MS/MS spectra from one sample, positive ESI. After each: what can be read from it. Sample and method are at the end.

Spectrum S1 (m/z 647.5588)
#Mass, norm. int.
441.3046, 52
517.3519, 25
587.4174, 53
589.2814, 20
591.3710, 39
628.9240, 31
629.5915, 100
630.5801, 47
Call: Best ion formula, uncertain: C39H76NaO5+. Another ion of the same compound would help confirm this. tR 25.3 min.

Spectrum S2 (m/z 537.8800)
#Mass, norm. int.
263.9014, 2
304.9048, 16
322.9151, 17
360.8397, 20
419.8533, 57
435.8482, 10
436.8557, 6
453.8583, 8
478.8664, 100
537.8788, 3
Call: Likely inorganic or metal-containing ion. tR 25.3 min.

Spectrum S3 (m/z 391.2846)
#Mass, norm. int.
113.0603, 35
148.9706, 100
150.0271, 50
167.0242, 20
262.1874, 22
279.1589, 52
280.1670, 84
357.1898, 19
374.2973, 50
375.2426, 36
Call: Best ion formula, uncertain: C24H39O4+. tR 25.3 min.

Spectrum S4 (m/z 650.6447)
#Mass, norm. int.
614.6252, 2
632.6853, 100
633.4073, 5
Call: Best ion formula, uncertain: C42H84NO3+. Much of the strong signal is not assigned to this ion. tR 25.4 min.

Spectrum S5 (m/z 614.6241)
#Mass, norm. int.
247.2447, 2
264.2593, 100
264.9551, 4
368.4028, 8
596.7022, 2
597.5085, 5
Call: Best ion formula, uncertain: C42H80NO+. This scan alone may not settle the call. Much of the strong signal is not assigned to this ion. tR 25.4 min.

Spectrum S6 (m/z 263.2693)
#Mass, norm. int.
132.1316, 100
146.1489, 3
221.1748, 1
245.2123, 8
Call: Best ion formula, uncertain: C14H35N2O2+. This scan alone may not settle the call. Much of the strong signal is not assigned to this ion. tR 25.4 min.

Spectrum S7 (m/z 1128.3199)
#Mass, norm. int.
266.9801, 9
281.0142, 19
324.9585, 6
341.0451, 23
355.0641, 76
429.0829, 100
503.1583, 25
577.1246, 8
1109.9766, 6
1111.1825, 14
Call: Likely siloxane background ion. This scan alone may not settle the call. tR 25.6 min.

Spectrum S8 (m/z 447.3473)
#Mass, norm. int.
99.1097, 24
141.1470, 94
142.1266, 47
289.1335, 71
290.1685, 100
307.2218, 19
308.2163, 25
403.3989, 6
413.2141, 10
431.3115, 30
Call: Best ion formula, uncertain: C28H47O4+. This scan alone may not settle the call. Much of the strong signal is not assigned to this ion. tR 25.7 min.

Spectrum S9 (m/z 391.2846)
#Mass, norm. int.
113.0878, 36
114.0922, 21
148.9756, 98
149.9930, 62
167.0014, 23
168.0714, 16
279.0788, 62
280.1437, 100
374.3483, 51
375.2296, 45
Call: Best ion formula, uncertain: C24H39O4+. This scan alone may not settle the call. Much of the strong signal is not assigned to this ion. tR 25.8 min.

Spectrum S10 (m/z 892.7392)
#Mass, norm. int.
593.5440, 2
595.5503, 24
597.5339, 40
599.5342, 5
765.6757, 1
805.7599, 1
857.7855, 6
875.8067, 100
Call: Best ion formula, uncertain: C57H98NO6+. Much of the strong signal is not assigned to this ion. tR 26.0 min.

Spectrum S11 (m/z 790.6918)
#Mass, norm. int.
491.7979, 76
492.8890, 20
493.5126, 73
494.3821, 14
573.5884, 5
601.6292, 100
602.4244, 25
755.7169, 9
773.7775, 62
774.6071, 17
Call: Best ion formula, uncertain: C49H92NO6+. tR 26.1 min.

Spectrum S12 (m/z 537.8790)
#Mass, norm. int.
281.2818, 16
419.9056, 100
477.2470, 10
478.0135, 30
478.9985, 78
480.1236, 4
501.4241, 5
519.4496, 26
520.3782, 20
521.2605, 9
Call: Likely inorganic or metal-containing ion. This scan alone may not settle the call. tR 26.1 min.

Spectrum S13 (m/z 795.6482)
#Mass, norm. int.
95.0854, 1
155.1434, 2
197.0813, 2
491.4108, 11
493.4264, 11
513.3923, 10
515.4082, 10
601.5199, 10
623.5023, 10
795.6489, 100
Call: C49H88NaO6+; most likely C49H88O6 as [M+Na]+. No structure assigned. Class: Glycerolipids. tR 26.2 min.
Annotated peaks: 95.0854: C7H11+; 155.1434: C10H19O+; 197.0813: C10H13O4+; 491.4108: C31H55O4+; 493.4264: C31H57O4+; 601.5199: C39H69O4+; 623.5023: C39H68NaO4+; 795.6489: C49H88NaO6+ (precursor)

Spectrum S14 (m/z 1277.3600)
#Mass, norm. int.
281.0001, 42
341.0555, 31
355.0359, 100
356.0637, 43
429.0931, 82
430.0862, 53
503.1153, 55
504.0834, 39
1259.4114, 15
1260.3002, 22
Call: Likely siloxane background ion. This scan alone may not settle the call. tR 26.2 min.

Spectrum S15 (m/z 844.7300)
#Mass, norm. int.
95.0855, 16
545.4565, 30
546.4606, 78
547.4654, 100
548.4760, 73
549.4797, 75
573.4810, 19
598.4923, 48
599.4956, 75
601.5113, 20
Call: Composition C53H96NO6+; not identified further. The selected precursor is its M+2 isotope peak. tR 26.4 min.

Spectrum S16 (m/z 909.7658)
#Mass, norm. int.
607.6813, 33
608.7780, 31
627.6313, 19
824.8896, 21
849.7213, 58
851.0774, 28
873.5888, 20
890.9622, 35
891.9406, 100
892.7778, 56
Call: Best ion formula, uncertain: C57H101N2O6+. Another ion of the same compound would help confirm this. tR 26.4 min.

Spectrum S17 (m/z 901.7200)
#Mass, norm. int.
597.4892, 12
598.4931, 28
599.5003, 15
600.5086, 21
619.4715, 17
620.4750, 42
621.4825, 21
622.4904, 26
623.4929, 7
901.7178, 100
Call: No confident formula. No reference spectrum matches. tR 26.5 min.

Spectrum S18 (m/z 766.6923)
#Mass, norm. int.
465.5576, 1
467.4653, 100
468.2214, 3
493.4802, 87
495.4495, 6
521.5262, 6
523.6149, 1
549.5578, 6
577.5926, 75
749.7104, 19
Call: Composition C47H92NO6+; not identified further. This scan alone may not settle the call. tR 26.7 min.

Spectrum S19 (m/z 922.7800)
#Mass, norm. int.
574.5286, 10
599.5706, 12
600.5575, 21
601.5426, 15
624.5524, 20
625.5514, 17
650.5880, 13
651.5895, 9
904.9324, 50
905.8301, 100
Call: Best ion formula, uncertain: C59H102NO6+. The selected precursor is its M+2 isotope peak. tR 26.7 min.

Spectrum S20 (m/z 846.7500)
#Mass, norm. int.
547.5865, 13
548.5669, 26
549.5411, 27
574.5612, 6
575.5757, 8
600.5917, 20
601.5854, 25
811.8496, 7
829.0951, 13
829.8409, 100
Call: Best ion formula, uncertain: C53H100NO6+. This scan alone may not settle the call. Much of the strong signal is not assigned to this ion. tR 26.8 min.

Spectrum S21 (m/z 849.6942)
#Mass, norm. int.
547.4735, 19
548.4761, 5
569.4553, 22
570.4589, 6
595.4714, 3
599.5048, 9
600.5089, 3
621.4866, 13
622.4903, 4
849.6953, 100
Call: Best ion formula, uncertain: C53H94NaO6+. tR 26.8 min.
Annotated peaks: 547.4735: C35H63O4+; 599.5048: C39H67O4+; 621.4866: C39H66NaO4+; 849.6953: C53H94NaO6+ (precursor)

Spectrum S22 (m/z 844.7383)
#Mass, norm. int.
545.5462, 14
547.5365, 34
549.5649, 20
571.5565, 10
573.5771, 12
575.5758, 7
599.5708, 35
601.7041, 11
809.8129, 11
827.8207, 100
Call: Composition C53H98NO6+; not identified further. This scan alone may not settle the call. tR 26.9 min.

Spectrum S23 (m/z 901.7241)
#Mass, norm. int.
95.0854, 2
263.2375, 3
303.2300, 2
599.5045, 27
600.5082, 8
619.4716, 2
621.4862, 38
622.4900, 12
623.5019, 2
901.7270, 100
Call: Best ion formula, uncertain: C57H98NaO6+. tR 26.9 min.
Annotated peaks: 95.0854: C7H11+; 263.2375: C18H31O+; 303.2300: C18H32NaO2+; 599.5045: C39H67O4+; 901.7270: C57H98NaO6+ (precursor)

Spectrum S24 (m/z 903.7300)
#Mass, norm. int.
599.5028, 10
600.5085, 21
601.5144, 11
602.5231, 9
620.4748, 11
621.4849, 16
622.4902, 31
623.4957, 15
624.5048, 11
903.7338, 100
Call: No confident formula. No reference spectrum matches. tR 26.9 min.

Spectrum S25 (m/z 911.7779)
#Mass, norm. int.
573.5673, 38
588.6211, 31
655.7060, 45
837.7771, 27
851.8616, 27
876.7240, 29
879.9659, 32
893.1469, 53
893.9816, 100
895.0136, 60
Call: Losses from the precursor: C2H2O3 to 837.7771. No confident formula. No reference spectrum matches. tR 27.0 min.

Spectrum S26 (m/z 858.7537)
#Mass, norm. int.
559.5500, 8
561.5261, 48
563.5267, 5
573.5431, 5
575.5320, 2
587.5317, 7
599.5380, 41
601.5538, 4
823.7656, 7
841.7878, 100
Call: Best ion formula, uncertain: C54H100NO6+. Much of the strong signal is not assigned to this ion. tR 27.1 min.

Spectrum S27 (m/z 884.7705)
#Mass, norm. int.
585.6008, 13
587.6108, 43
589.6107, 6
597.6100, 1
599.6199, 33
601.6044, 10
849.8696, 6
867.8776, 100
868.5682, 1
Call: Best ion formula, uncertain: C56H102NO6+. Much of the strong signal is not assigned to this ion. tR 27.1 min.

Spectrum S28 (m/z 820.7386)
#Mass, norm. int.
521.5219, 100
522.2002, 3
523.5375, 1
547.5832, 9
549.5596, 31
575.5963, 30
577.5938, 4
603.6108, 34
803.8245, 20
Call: Best ion formula, uncertain: C51H98NO6+. Much of the strong signal is not assigned to this ion. tR 27.2 min.

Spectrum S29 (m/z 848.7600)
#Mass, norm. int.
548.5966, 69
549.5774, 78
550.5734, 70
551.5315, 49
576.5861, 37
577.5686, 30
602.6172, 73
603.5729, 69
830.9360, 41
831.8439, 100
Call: Best ion formula, uncertain: C53H100NO6+. The selected precursor is its M+2 isotope peak. tR 27.2 min.

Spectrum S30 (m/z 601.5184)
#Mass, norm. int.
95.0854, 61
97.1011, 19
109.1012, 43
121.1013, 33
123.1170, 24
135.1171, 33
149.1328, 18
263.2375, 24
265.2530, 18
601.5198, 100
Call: Best ion formula, uncertain: C39H69O4+. tR 27.3 min.
Annotated peaks: 95.0854: C7H11+; 97.1011: C7H13+; 109.1012: C8H13+; 121.1013: C9H13+; 123.1170: C9H15+; 135.1171: C10H15+; 149.1328: C11H17+; 263.2375: C18H31O+; 265.2530: C18H33O+; 601.5198: C39H69O4+ (precursor)

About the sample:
Organism: Homo sapiens
MS platform: LTQ Velos ETD
Study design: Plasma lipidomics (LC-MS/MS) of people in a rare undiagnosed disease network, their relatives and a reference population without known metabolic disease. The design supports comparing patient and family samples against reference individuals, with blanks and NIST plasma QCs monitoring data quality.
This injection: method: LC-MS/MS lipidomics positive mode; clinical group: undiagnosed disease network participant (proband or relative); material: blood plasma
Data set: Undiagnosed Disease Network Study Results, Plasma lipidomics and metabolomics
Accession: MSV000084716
